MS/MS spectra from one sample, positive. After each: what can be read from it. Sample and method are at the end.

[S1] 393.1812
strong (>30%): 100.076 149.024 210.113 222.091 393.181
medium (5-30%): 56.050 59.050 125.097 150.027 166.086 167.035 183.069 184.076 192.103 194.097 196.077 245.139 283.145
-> Tentatively Oc1ccccc1OCCNCC(O)COc1cccc2[nH]c3ccccc3c12 (C23H24N2O4, [M+H]+). RT = 210 s.
Peaks:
56.050: C3H6N+
59.050: C3H7O+
100.076: C5H10NO+
125.097: C8H13O+
149.024: C8H5O3+
166.086: C9H12NO2+
167.035: C8H7O4+
183.069: C12H9NO+•
184.076: C12H10NO+
192.103: C11H14NO2+
194.097: C14H12N+
196.077: C13H10NO+
210.113: C11H16NO3+
222.091: C15H12NO+
283.145: C17H19N2O2+
393.181: C23H25N2O4+ (precursor)
Possible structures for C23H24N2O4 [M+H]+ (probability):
Oc1ccccc1OCCNCC(O)COc1cccc2[nH]c3ccccc3c12 (0.66)
other (0.34)

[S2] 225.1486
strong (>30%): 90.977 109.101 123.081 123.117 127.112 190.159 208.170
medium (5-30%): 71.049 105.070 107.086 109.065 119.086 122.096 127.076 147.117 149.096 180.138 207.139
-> Likely formula C13H20O3 ([M+H]+, ion C13H21O3+). RT = 207 s.
Peaks:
71.049: C4H7O+
105.070: C8H9+
107.086: C8H11+
109.065: C7H9O+
109.101: C8H13+
119.086: C9H11+
123.081: C8H11O+
123.117: C9H15+
127.076: C7H11O2+ (loss of C6H10O)
127.112: C8H15O+ (loss of C5H6O2)
147.117: C11H15+ (loss of C2H6O3)
149.096: C10H13O+ (loss of C3H8O2)
207.139: C13H19O2+ (loss of H2O)

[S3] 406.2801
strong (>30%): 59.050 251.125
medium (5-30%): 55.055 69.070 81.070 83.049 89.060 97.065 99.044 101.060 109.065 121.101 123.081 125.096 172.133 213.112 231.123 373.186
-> Best ion formula, uncertain: C20H40NO7+. RT = 206 s.
Peaks:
55.055: C4H7+
59.050: C3H7O+
69.070: C5H9+
81.070: C6H9+
83.049: C5H7O+
89.060: C4H9O2+
97.065: C6H9O+
99.044: C5H7O2+
101.060: C5H9O2+
109.065: C7H9O+
121.101: C9H13+
123.081: C8H11O+
125.096: C8H13O+
172.133: C9H18NO2+
213.112: C11H17O4+
231.123: C11H19O5+

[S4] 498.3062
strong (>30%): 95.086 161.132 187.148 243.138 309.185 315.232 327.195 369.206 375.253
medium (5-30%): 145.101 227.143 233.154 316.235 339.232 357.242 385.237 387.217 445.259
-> Likely formula C26H40O8 ([M+NH4]+, ion C26H44NO8+). RT = 208 s.
Peaks:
95.086: C7H11+
145.101: C11H13+
161.132: C12H17+
187.148: C14H19+
227.143: C16H19O+
233.154: C15H21O2+
243.138: C16H19O2+
315.232: C21H31O2+
339.232: C23H31O2+
357.242: C23H33O3+
369.206: C23H29O4+
375.253: C23H35O4+
385.237: C24H33O4+
387.217: C23H31O5+
445.259: C26H37O6+ (loss of 2 H2O + NH3)

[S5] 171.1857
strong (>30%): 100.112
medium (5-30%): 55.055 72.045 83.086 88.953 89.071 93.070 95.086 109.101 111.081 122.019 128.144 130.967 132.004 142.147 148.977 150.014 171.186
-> Likely formula C10H22N2 ([M+H]+, ion C10H23N2+). RT = 207 s.
Peaks:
55.055: C4H7+
83.086: C6H11+ (loss of C4H12N2)
93.070: C7H9+ (loss of C3H14N2)
100.112: C6H14N+ (loss of C4H9N)
128.144: C8H18N+ (loss of C2H5N)
171.186: C10H23N2+ (precursor)

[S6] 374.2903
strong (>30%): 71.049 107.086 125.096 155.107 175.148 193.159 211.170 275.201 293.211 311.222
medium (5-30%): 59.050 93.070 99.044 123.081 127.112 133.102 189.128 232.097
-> Likely formula C20H36O5 ([M+NH4]+, ion C20H40NO5+). This scan alone may not settle the call. RT = 210 s.
Peaks:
59.050: C3H7O+
71.049: C4H7O+
93.070: C7H9+
99.044: C5H7O2+
107.086: C8H11+
123.081: C8H11O+
125.096: C8H13O+
127.112: C8H15O+
133.102: C10H13+
155.107: C9H15O2+
175.148: C13H19+
189.128: C13H17O+
193.159: C13H21O+
211.170: C13H23O2+
275.201: C18H27O2+ (loss of C2H13NO3)
293.211: C18H29O3+ (loss of C2H11NO2)
311.222: C18H31O4+ (loss of C2H9NO)

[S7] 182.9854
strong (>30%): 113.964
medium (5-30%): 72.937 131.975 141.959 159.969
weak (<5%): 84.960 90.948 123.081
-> Reads as inorganic or metal-containing ion. RT = 212 s

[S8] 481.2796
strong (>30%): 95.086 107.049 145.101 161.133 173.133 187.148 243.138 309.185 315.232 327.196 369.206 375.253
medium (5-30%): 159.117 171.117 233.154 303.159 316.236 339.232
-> Best ion formula, uncertain: C26H41O8+. RT = 208 s.
Peaks:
95.086: C7H11+
107.049: C7H7O+
145.101: C11H13+
159.117: C12H15+
161.133: C12H17+
171.117: C13H15+
173.133: C13H17+
187.148: C14H19+
233.154: C15H21O2+
243.138: C16H19O2+
303.159: C18H23O4+
315.232: C21H31O2+
339.232: C23H31O2+
369.206: C23H29O4+
375.253: C23H35O4+

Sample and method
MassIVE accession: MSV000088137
